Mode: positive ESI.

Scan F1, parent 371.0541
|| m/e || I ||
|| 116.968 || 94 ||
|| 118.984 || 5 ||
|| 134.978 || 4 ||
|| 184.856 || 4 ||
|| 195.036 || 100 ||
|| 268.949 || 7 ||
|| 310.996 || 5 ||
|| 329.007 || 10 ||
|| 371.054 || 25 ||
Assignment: Reads as metal adduct ion. Eluted at 7.8 min.

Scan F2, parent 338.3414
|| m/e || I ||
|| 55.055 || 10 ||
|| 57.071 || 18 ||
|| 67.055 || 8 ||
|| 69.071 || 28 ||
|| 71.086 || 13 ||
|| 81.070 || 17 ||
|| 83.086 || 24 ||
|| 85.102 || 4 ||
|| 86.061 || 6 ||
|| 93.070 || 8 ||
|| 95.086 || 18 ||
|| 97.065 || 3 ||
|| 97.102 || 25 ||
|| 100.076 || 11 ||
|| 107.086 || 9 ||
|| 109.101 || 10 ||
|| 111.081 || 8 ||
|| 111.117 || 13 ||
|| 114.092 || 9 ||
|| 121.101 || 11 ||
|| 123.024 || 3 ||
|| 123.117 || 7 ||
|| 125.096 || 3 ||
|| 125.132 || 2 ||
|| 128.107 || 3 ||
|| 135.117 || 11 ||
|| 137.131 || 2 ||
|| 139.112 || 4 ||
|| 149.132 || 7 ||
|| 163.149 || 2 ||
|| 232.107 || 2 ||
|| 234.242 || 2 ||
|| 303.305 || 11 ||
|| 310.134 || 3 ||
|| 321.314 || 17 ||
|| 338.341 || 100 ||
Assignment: Likely formula C22H43NO ([M+H]+, ion C22H44NO+). Class: Fatty Acyls. Eluted at 7.9 min.
Fragment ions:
55.055: C4H7+
57.071: C4H9+
67.055: C5H7+
69.071: C5H9+
71.086: C5H11+
81.070: C6H9+
83.086: C6H11+
85.102: C6H13+
86.061: C4H8NO+
93.070: C7H9+
95.086: C7H11+
97.065: C6H9O+
97.102: C7H13+
100.076: C5H10NO+
107.086: C8H11+
109.101: C8H13+
111.081: C7H11O+
111.117: C8H15+
114.092: C6H12NO+
121.101: C9H13+
123.117: C9H15+
125.096: C8H13O+
125.132: C9H17+
128.107: C7H14NO+
135.117: C10H15+
139.112: C9H15O+ loss of C13H29N
149.132: C11H17+ loss of C11H27NO
163.149: C12H19+ loss of C10H25NO
303.305: C22H39+ loss of H2O + NH3
338.341: C22H44NO+ (precursor)

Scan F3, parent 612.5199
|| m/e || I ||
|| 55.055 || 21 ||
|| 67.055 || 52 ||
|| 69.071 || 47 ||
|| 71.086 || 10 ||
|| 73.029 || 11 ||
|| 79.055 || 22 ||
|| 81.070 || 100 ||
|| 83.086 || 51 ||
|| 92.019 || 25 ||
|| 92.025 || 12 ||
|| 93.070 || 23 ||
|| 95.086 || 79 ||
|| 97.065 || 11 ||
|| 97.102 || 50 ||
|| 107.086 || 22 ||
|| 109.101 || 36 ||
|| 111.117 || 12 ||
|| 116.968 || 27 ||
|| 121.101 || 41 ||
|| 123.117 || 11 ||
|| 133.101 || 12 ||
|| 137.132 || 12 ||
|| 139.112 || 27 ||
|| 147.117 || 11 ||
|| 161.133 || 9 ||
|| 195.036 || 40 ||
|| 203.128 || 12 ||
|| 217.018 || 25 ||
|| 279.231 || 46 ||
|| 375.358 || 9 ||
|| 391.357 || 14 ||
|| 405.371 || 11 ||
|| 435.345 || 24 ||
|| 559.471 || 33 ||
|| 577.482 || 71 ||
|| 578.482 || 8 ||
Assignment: Tentative composition C36H70NO6+. Eluted at 7.8 min.
Fragment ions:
55.055: C4H7+
67.055: C5H7+
69.071: C5H9+
71.086: C5H11+
73.029: C3H5O2+
79.055: C6H7+
81.070: C6H9+
83.086: C6H11+
92.025: C6H4O+•
93.070: C7H9+
95.086: C7H11+
97.065: C6H9O+
97.102: C7H13+
107.086: C8H11+
109.101: C8H13+
111.117: C8H15+
121.101: C9H13+
123.117: C9H15+
133.101: C10H13+
137.132: C10H17+
139.112: C9H15O+
147.117: C11H15+
161.133: C12H17+
203.128: C10H19O4+

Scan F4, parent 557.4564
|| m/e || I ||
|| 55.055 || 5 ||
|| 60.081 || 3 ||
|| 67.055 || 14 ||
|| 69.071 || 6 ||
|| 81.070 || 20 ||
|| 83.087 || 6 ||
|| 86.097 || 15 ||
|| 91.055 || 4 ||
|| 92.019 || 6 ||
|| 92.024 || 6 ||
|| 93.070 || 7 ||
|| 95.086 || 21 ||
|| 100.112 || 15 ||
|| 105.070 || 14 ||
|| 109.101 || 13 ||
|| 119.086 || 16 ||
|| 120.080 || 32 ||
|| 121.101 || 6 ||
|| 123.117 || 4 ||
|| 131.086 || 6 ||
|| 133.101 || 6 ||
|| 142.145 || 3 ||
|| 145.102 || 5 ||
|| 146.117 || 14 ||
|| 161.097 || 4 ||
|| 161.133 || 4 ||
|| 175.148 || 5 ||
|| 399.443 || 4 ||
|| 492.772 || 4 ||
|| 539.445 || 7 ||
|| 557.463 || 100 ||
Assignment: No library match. No confident formula. By mass alone: 161.133 C12H17+, 145.102 C11H13+, 131.086 C10H11+, 123.117 C9H15+, 121.101 C9H13+, 119.086 C9H11+, 109.101 C8H13+, 105.070 C8H9+, 100.112 C6H14N+, 95.086 C7H11+, 93.070 C7H9+, 92.024 C4H2N3+, 91.055 C7H7+, 86.097 C5H12N+, 81.070 C6H9+, 69.071 C5H9+, 67.055 C5H7+, 60.081 C3H10N+. Possible markers: 86.097 (leucine or isoleucine immonium). Eluted at 7.9 min.

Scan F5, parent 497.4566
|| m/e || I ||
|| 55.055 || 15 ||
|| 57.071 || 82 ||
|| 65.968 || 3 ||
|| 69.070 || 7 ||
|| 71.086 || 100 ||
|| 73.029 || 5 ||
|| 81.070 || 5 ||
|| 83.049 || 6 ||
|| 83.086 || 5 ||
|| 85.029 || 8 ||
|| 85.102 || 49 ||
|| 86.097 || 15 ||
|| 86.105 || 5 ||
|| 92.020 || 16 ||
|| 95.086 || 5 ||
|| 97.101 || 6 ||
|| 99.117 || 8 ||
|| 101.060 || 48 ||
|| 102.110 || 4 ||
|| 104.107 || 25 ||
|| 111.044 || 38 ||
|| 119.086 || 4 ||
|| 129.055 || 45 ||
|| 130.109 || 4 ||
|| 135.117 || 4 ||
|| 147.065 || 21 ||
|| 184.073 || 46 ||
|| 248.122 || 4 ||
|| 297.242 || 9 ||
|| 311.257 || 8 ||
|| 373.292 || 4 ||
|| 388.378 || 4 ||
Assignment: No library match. No confident formula. By mass alone: 129.055 C6H9O3+, 111.044 C6H7O2+, 104.107 C5H14NO+, 101.060 C5H9O2+, 99.117 C7H15+, 97.101 C7H13+, 86.097 C5H12N+, 85.102 C6H13+, 85.029 C4H5O2+, 83.049 C5H7O+, 71.086 C5H11+, 69.070 C5H9+. Possible markers: 104.107 (choline). Eluted at 7.8 min.

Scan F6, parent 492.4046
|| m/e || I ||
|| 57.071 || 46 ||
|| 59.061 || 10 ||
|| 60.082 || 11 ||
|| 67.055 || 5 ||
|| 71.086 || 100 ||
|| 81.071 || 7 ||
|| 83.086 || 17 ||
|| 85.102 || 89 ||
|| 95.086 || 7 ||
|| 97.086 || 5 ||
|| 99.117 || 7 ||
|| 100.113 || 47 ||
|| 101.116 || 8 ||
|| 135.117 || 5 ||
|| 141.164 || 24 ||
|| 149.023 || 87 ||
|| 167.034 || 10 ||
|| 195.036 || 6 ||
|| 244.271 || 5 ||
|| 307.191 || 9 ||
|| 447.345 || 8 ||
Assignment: Tentative composition C30H54NO4+. Class: Benzene and substituted derivatives. Eluted at 7.8 min.
Fragment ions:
57.071: C4H9+
67.055: C5H7+
71.086: C5H11+
81.071: C6H9+
83.086: C6H11+
85.102: C6H13+
95.086: C7H11+
99.117: C7H15+
135.117: C10H15+
141.164: C10H21+
149.023: C8H5O3+
167.034: C8H7O4+
307.191: C18H27O4+ loss of C12H27N

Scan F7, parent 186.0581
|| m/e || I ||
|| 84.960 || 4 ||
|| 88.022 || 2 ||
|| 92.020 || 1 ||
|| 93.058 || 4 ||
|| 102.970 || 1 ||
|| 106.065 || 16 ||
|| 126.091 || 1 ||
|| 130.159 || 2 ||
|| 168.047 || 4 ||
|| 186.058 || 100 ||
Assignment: Tentative composition C8H12NO2S+. Eluted at 7.8 min.
Fragment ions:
88.022: C3H6NS+ loss of C5H6O2
93.058: C6H7N+•
106.065: C7H8N+ loss of CH4O2S
168.047: C8H10NOS+ loss of H2O
186.058: C8H12NO2S+ (precursor)

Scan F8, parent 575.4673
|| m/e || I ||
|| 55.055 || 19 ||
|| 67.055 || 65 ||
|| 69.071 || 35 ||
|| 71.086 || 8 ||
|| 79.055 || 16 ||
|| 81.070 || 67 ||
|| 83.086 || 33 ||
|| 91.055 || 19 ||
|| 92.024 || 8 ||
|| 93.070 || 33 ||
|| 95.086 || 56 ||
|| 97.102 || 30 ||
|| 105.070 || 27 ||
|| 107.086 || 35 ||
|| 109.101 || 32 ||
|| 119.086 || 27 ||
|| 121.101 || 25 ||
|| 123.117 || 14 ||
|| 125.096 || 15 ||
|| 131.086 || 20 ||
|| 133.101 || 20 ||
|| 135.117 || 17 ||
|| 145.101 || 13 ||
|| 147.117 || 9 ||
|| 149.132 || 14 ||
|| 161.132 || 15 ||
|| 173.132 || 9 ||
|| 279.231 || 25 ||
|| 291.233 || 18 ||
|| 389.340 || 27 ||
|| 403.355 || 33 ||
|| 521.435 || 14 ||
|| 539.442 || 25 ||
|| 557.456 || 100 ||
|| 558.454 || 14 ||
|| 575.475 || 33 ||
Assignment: Tentative composition C36H63O5+. Class: Glycerolipids. Eluted at 7.8 min.
Fragment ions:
55.055: C4H7+
67.055: C5H7+
69.071: C5H9+
71.086: C5H11+
79.055: C6H7+
81.070: C6H9+
83.086: C6H11+
91.055: C7H7+
93.070: C7H9+
95.086: C7H11+
97.102: C7H13+
105.070: C8H9+
107.086: C8H11+
109.101: C8H13+
119.086: C9H11+
121.101: C9H13+
123.117: C9H15+
125.096: C8H13O+
131.086: C10H11+
133.101: C10H13+
135.117: C10H15+
145.101: C11H13+
147.117: C11H15+
149.132: C11H17+
161.132: C12H17+
173.132: C13H17+
291.233: C19H31O2+
521.435: C36H57O2+ loss of 3 H2O
557.456: C36H61O4+ loss of H2O
575.475: C36H63O5+ (precursor)

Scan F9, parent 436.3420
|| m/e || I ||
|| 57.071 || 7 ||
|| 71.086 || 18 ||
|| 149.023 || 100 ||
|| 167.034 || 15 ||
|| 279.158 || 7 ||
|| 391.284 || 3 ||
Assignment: Likely formula C26H42O4 ([M+NH4]+, ion C26H46NO4+). Class: Benzene and substituted derivatives. Eluted at 7.8 min.
Fragment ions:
57.071: C4H9+
71.086: C5H11+
149.023: C8H5O3+
167.034: C8H7O4+
Possible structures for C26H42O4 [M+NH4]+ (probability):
Dinonyl phthalate, CCCCCCCCCOC(=O)c1ccccc1C(=O)OCCCCCCCCC (0.11)
Octyl decyl phthalate, CCCCCCCCCCOC(=O)c1ccccc1C(=O)OCCCCCCCC (0.05)
1-O-heptyl 2-O-undecyl benzene-1,2-dicarboxylate, CCCCCCCCCCCOC(=O)c1ccccc1C(=O)OCCCCCCC (0.04)
bis(2-ethylheptyl) benzene-1,2-dicarboxylate, CCCCCC(CC)COC(=O)c1ccccc1C(=O)OCC(CC)CCCCC (0.03)
other (0.77)

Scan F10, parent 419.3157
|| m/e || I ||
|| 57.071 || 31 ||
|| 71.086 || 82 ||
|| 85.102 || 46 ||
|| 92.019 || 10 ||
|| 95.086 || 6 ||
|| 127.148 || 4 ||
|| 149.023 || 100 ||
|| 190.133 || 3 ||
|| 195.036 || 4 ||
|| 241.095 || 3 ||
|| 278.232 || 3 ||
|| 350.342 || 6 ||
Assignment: Likely formula C26H42O4 ([M+H]+, ion C26H43O4+). Class: Benzene and substituted derivatives. Eluted at 7.9 min.
Fragment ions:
57.071: C4H9+
71.086: C5H11+
85.102: C6H13+
95.086: C7H11+
127.148: C9H19+
149.023: C8H5O3+
Possible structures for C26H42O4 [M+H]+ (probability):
Diisononyl phthalate, CC(C)CCCCCCOC(=O)c1ccccc1C(=O)OCCCCCCC(C)C (0.30)
Bis(3,5,5-trimethylhexyl) phthalate, CC(CCOC(=O)c1ccccc1C(=O)OCCC(C)CC(C)(C)C)CC(C)(C)C (0.05)
bis(2,4-dimethylheptyl) benzene-1,2-dicarboxylate, CCCC(C)CC(C)COC(=O)c1ccccc1C(=O)OCC(C)CC(C)CCC (0.03)
other (0.62)

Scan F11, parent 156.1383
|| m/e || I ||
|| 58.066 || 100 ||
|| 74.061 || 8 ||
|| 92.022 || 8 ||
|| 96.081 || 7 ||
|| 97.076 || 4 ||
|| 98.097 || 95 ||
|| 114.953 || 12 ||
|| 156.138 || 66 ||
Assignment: [M+H]+ of C9H17NO; best candidate, uncertain: Triacetonamine, CC1(C)CC(=O)CC(C)(C)N1. Eluted at 7.8 min.
Fragment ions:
58.066: C3H8N+ loss of C6H10O
74.061: C3H8NO+ loss of C6H10
96.081: C6H10N+ loss of C3H8O
98.097: C6H12N+ loss of C3H6O
156.138: C9H18NO+ (precursor)
Possible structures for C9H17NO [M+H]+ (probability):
Triacetonamine, CC1(C)CC(=O)CC(C)(C)N1 (0.66)
other (0.34)

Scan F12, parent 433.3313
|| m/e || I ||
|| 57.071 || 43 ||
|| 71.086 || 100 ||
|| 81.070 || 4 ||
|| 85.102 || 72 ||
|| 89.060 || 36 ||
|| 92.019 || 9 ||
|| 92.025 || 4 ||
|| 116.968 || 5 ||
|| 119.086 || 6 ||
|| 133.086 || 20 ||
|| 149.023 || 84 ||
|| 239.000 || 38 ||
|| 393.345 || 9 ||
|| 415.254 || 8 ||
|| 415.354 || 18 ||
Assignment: Likely formula C27H44O4 ([M+H]+, ion C27H45O4+). Class: Benzene and substituted derivatives. Eluted at 7.8 min.
Fragment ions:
57.071: C4H9+
71.086: C5H11+
81.070: C6H9+
85.102: C6H13+
119.086: C9H11+
149.023: C8H5O3+
Possible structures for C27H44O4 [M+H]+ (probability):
CC(C)CCCCCCCOC(=O)c1ccccc1C(=O)OCCCCCCC(C)C (0.14)
2-O-decyl 1-O-nonyl benzene-1,2-dicarboxylate, CCCCCCCCCCOC(=O)c1ccccc1C(=O)OCCCCCCCCC (0.09)
other (0.77)

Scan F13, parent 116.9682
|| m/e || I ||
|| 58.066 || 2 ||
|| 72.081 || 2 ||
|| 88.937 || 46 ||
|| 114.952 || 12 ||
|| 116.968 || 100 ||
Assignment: Reads as inorganic or metal-containing ion. Eluted at 7.8 min.

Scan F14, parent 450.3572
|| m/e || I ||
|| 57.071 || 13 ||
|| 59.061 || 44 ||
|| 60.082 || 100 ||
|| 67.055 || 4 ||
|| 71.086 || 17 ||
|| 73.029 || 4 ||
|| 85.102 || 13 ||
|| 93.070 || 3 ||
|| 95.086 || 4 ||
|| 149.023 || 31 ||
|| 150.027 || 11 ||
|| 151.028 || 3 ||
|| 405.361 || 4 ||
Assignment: Tentative composition C27H48NO4+. This ion alone may not settle the call. Eluted at 7.8 min.
Fragment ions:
57.071: C4H9+
71.086: C5H11+
85.102: C6H13+
149.023: C8H5O3+

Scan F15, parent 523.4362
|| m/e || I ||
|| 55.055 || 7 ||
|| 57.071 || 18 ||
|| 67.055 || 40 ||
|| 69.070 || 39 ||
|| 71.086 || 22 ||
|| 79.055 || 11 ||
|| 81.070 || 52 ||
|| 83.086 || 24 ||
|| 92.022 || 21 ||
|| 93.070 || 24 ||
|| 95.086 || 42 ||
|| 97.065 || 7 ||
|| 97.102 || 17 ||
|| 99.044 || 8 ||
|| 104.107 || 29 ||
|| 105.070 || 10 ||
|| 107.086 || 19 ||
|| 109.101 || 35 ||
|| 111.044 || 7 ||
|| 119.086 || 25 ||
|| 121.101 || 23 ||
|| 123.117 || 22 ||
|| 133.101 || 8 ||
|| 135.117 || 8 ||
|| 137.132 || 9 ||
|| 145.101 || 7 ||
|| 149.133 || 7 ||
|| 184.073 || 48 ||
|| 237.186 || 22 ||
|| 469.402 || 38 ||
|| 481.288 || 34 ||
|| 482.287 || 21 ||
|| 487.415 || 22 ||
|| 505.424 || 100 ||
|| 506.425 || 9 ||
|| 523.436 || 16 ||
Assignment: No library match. No confident formula. By mass alone: 149.133 C11H17+, 135.117 C10H15+, 133.101 C10H13+, 123.117 C9H15+, 121.101 C9H13+, 119.086 C9H11+, 111.044 C6H7O2+, 109.101 C8H13+, 107.086 C8H11+, 105.070 C8H9+, 104.107 C5H14NO+, 99.044 C5H7O2+, 97.102 C7H13+, 97.065 C6H9O+, 95.086 C7H11+, 93.070 C7H9+, 83.086 C6H11+, 81.070 C6H9+, 79.055 C6H7+, 71.086 C5H11+, 69.070 C5H9+, 67.055 C5H7+, 57.071 C4H9+. Possible markers: 104.107 (choline). Eluted at 7.8 min.

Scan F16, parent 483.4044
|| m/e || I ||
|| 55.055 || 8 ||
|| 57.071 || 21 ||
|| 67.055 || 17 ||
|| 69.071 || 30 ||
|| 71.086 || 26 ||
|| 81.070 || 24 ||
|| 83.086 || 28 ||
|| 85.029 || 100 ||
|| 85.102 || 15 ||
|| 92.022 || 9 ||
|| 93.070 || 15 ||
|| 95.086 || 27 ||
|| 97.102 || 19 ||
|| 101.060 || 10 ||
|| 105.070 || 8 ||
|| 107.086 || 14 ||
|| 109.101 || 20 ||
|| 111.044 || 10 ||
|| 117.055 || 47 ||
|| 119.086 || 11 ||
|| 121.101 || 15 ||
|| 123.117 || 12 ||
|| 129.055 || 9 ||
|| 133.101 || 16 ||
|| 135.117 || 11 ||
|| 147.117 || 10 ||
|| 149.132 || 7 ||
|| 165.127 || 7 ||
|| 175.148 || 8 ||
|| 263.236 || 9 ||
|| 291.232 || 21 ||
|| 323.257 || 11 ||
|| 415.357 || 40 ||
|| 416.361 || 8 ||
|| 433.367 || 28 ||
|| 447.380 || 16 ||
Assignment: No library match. Ranked ion formulas (unconfirmed): C29H55O5+ (score 0.81, explains 78%). If right, neutral C29H54O5, [M+H]+. Under C29H55O5+: peaks explained: 415.357 C28H47O2+, 175.148 C13H19+, 165.127 C11H17O+, 149.132 C11H17+, 147.117 C11H15+, 135.117 C10H15+, 133.101 C10H13+, 129.055 C6H9O3+, 123.117 C9H15+, 121.101 C9H13+, 119.086 C9H11+, 117.055 C5H9O3+, 111.044 C6H7O2+, 109.101 C8H13+, 107.086 C8H11+, 105.070 C8H9+, 101.060 C5H9O2+, 97.102 C7H13+, 95.086 C7H11+, 93.070 C7H9+, 85.102 C6H13+, 85.029 C4H5O2+, 83.086 C6H11+, 81.070 C6H9+, 71.086 C5H11+, 69.071 C5H9+, 67.055 C5H7+, 57.071 C4H9+, 55.055 C4H7+. Eluted at 7.8 min.

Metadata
Organism: Homo sapiens
Instrument: Q-Exactive MS
Study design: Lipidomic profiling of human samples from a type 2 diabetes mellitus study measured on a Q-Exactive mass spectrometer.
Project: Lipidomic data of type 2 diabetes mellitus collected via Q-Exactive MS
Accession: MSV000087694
